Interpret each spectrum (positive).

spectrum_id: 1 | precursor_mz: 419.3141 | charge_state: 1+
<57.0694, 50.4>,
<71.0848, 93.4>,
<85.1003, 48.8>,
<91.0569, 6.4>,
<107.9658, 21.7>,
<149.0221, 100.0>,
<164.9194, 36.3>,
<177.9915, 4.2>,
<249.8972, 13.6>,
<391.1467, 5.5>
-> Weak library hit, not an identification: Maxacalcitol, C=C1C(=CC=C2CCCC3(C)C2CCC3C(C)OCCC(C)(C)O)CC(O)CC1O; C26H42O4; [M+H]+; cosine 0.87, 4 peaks. Candidate ion formulas, none certain: C26H43O4+ 0.59. The first would be C26H42O4 as [M+H]+. Assuming C26H43O4+: fragments: 149.0221 C8H5O3+, 85.1003 C6H13+, 71.0848 C5H11+, 57.0694 C4H9+. Elutes at 12.0 min.

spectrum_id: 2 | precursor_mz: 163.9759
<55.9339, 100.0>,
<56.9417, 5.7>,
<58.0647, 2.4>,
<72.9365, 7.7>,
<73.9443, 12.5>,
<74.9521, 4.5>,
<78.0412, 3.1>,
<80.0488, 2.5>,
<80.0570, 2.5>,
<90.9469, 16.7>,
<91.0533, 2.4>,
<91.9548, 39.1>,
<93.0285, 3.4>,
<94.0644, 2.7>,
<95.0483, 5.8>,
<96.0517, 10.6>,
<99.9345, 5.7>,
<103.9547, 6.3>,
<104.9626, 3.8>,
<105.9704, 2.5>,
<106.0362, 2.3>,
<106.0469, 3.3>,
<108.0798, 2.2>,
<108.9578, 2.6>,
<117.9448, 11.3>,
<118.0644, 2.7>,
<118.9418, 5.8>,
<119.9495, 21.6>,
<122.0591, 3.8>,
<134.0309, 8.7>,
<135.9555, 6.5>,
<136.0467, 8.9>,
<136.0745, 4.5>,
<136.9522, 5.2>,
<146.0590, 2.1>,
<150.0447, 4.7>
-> Reads as inorganic or metal-containing ion. (p = 0.80). Elutes at 12.0 min.

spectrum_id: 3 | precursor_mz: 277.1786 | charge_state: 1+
<54.9641, 3.2>,
<57.0694, 41.5> = C4H9+,
<67.0536, 5.4> = C5H7+,
<80.9474, 3.7>,
<81.0694, 7.0> = C6H9+,
<84.1150, 3.5>,
<84.9588, 5.7>,
<93.0694, 7.8> = C7H9+,
<95.0848, 9.9> = C7H11+,
<105.0690, 4.9> = C8H9+,
<107.9660, 18.9>,
<109.1000, 4.4> = C8H13+,
<128.0605, 4.2>,
<179.1057, 22.6> = C11H15O2+ (loss of C6H10O),
<235.1679, 100.0> = C15H23O2+ (loss of C2H2O),
<277.1789, 47.4> = C17H25O3+ (precursor)
-> Likely formula C17H24O3 ([M+H]+, ion C17H25O3+). (p = 0.78). Elutes at 12.0 min.
Structure candidates for C17H24O3 [M+H]+, most likely first: (2,6-ditert-butyl-4-formylphenyl) acetate, CC(=O)Oc1c(C(C)(C)C)cc(C=O)cc1C(C)(C)C (0.28); (2,4-ditert-butyl-6-formylphenyl) acetate, CC(=O)Oc1c(C=O)cc(C(C)(C)C)cc1C(C)(C)C (0.05); (3,6-ditert-butyl-2-formylphenyl) acetate, CC(=O)Oc1c(C(C)(C)C)ccc(C(C)(C)C)c1C=O (0.03); CC(=O)OC=C1C=C(C(C)(C)C)C(=O)C(C(C)(C)C)=C1 (0.03); other (0.61)

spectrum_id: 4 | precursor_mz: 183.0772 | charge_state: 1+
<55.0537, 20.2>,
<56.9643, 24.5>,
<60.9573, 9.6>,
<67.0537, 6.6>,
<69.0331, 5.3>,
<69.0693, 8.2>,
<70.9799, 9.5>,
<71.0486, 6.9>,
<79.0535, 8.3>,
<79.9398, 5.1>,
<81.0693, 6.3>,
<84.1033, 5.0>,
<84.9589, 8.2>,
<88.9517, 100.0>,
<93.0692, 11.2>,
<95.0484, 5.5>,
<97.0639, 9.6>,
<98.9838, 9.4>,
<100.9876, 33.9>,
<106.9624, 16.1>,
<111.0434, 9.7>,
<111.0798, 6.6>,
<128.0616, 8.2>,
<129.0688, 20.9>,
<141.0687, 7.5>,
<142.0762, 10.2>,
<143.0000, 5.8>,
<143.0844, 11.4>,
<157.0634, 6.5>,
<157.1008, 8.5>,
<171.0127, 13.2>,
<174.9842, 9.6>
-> Ion formula C11H12NaO+; adduct and structure open. Another ion of the same compound would help confirm this. Some main peaks are unassigned, so the spectrum may be mixed. Elutes at 12.0 min.

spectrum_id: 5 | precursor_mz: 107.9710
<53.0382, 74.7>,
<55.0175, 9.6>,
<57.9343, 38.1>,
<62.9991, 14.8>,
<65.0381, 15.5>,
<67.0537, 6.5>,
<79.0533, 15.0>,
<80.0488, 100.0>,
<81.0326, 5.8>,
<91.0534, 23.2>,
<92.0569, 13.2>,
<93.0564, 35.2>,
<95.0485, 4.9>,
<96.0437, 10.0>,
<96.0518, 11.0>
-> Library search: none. No formula scored well. Elutes at 12.0 min.

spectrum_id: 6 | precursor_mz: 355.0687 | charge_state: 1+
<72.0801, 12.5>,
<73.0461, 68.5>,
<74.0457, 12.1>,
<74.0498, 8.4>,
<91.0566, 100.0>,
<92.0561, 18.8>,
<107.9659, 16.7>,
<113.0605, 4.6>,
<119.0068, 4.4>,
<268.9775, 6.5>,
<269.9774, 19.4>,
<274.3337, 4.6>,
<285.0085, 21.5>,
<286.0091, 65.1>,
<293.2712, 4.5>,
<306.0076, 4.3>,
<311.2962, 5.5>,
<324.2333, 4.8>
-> Reads as metal adduct ion. A better scan would help confirm this. (p = 0.95). Elutes at 12.0 min.

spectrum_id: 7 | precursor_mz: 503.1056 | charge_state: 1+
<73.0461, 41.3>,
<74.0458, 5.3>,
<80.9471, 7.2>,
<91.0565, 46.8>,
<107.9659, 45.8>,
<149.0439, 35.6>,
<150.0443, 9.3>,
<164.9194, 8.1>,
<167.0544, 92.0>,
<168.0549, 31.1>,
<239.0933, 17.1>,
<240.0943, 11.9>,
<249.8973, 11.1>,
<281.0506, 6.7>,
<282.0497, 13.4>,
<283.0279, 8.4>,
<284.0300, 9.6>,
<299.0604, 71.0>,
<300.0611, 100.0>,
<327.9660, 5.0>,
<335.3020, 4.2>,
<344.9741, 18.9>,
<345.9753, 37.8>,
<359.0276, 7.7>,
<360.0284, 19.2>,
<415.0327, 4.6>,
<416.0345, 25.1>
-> Reads as siloxane background ion. (p = 0.95). Elutes at 12.0 min.

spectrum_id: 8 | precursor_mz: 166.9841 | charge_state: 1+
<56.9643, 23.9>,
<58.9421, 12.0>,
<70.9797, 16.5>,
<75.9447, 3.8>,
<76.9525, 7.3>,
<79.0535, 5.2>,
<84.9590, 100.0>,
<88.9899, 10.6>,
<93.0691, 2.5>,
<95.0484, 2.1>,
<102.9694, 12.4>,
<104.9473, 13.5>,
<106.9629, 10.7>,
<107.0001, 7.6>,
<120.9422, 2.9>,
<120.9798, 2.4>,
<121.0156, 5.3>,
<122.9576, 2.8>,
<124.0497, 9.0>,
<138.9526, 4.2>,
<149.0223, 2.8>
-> Reads as inorganic or metal-containing ion. (p = 0.80). Elutes at 12.0 min.

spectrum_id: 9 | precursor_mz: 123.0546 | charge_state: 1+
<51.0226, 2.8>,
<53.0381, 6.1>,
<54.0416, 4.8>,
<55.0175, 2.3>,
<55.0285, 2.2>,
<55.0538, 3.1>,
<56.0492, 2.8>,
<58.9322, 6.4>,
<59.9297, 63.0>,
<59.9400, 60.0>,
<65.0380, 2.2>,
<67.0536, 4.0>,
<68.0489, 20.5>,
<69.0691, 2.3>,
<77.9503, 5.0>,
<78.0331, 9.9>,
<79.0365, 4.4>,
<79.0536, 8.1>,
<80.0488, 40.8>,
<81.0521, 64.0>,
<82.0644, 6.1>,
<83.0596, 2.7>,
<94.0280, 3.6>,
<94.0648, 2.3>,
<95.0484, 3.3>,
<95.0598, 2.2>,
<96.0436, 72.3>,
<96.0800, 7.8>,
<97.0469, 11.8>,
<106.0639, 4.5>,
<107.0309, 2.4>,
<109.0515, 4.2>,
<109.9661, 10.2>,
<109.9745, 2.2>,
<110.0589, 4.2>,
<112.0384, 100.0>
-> Likely formula C6H6N2O ([M+H]+, ion C6H7N2O+). Some main peaks are unassigned, so the spectrum may be mixed. Elutes at 12.0 min.

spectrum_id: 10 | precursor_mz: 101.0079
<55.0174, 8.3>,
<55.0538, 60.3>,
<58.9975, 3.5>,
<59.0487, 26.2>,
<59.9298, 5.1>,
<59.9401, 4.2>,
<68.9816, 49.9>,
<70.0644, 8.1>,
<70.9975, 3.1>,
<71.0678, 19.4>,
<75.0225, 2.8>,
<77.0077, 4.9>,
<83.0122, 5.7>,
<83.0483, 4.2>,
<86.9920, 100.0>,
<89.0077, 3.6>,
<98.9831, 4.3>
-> Likely magnesium adduct ion: MgC2H5O3+. (p = 0.97). Elutes at 12.0 min.

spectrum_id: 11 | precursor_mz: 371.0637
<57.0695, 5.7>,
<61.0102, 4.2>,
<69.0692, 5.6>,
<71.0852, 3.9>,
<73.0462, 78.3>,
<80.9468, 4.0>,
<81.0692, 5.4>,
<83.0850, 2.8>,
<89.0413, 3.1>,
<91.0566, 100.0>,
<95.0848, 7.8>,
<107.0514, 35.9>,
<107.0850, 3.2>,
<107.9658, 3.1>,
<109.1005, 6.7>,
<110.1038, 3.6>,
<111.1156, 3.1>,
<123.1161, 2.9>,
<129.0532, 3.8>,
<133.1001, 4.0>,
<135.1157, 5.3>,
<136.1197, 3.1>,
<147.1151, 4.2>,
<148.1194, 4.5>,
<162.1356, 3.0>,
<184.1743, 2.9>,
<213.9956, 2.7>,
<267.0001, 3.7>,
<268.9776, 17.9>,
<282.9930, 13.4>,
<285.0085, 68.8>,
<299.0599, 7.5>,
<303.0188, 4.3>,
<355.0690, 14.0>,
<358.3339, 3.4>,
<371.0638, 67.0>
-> Reads as siloxane background ion. (p = 0.95). Elutes at 12.0 min.

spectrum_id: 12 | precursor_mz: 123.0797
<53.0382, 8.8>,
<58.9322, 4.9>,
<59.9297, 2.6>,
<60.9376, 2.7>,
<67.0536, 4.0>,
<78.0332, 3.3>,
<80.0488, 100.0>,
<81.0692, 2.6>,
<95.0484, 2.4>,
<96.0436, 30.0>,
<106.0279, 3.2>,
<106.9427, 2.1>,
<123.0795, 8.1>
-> Best ion formula, uncertain: C8H11O+. Another ion of the same compound would help confirm this. Some main peaks are unassigned, so the spectrum may be mixed. Elutes at 12.0 min.

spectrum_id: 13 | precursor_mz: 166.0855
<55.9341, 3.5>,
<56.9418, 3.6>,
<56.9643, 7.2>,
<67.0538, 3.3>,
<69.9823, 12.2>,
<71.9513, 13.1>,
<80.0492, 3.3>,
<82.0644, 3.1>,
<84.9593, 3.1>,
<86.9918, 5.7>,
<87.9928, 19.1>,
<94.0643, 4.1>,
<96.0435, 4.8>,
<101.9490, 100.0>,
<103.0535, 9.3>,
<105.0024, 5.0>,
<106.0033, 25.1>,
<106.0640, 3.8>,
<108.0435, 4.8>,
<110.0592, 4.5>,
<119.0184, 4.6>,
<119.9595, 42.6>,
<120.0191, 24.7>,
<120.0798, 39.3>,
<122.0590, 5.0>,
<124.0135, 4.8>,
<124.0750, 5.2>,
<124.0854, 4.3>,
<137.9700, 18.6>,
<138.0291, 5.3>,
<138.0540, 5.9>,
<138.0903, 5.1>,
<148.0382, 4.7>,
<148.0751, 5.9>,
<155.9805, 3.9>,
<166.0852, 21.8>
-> Ion formula C9H12NO2+; adduct and structure open. Some main peaks are unassigned, so the spectrum may be mixed. Elutes at 12.0 min.

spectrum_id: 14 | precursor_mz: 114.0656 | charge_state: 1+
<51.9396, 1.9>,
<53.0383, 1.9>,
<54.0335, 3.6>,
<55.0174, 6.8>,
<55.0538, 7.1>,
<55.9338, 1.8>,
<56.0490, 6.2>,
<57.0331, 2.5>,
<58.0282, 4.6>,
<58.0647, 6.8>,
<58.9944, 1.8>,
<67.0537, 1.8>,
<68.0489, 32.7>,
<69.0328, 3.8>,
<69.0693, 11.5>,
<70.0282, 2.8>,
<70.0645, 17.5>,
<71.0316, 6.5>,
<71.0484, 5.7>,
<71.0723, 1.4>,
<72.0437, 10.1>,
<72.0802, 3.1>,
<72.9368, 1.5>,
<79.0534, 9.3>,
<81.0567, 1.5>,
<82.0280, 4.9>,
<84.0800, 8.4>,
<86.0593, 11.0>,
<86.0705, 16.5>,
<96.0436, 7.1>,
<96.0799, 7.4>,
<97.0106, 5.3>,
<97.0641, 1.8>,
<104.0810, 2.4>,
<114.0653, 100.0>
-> Likely formula C4H7N3O ([M+H]+, ion C4H8N3O+). Elutes at 12.0 min.

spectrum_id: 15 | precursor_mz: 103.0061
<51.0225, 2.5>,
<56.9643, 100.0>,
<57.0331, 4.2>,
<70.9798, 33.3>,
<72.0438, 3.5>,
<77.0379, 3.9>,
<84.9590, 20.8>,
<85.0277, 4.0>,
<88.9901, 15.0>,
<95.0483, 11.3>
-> Reads as inorganic or metal-containing ion. (p = 0.80). Elutes at 12.0 min.

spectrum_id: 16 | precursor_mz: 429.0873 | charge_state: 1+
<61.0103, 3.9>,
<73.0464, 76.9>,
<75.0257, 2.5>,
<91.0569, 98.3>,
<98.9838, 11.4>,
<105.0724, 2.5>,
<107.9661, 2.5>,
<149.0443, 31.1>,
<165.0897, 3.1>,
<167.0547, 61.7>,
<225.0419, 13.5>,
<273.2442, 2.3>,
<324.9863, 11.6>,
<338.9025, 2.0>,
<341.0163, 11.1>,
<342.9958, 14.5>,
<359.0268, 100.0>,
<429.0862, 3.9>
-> Reads as siloxane background ion. (p = 0.95). Elutes at 12.0 min.

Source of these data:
Instrument: Orbitrap Fusion Lumos
Run type: blank
Method: C18 HSS T3, positive mode
Data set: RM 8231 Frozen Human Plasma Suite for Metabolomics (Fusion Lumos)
